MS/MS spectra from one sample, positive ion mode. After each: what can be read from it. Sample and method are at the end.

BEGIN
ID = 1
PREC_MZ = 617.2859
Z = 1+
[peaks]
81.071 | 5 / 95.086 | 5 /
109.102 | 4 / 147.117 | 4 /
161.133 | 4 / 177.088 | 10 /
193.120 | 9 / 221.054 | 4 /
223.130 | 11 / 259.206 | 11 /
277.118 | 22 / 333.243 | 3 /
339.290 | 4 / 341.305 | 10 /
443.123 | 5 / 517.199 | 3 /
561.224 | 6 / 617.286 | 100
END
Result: Neutral losses: C4H8 to 561.224. Fragments with one fitting formula: 161.133 C12H17+, 147.117 C11H15+, 109.102 C8H13+, 95.086 C7H11+, 81.071 C6H9+. Elutes at 8.1 min.

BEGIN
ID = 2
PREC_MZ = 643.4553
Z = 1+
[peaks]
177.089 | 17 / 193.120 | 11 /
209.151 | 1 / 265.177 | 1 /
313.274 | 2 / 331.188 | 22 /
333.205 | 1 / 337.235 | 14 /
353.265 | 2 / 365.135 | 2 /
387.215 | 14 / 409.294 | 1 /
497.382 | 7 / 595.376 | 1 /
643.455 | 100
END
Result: Ion formula probably C37H64NaO7+. Elutes at 8.1 min.
Annotated peaks: m/z 177.089 C9H14NaO2+; m/z 193.120 C10H18NaO2+; m/z 209.151 C11H22NaO2+; m/z 265.177 C14H26NaO3+; m/z 313.274 C19H37O3+; m/z 331.188 C18H28NaO4+; m/z 337.235 C18H34NaO4+; m/z 353.265 C19H38NaO4+; m/z 387.215 C21H32NaO5+; m/z 497.382 C27H54NaO6+; m/z 643.455 precursor

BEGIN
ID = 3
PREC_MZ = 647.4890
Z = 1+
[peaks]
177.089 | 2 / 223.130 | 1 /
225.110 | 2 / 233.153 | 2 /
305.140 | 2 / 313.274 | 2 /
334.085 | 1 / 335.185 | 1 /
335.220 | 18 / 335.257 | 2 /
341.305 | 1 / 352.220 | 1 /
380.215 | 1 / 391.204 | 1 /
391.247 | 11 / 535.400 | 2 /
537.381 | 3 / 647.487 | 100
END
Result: Ion formula probably C37H68NaO7+. A better scan would help confirm this. Elutes at 7.9 min.
Annotated peaks: m/z 177.089 C9H14NaO2+; m/z 223.130 C11H20NaO3+; m/z 225.110 C10H18NaO4+; m/z 233.153 C15H21O2+; m/z 313.274 C19H37O3+; m/z 335.220 C18H32NaO4+; m/z 341.305 C21H41O3+; m/z 391.247 C21H36NaO5+; m/z 647.487 precursor

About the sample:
Sample origin: Nicotiana tabacum
MS platform: Orbitrap Fusion
Material: stem
Setting: botanical garden, adult live plants
Title: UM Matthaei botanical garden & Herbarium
Tags: Plant peptides
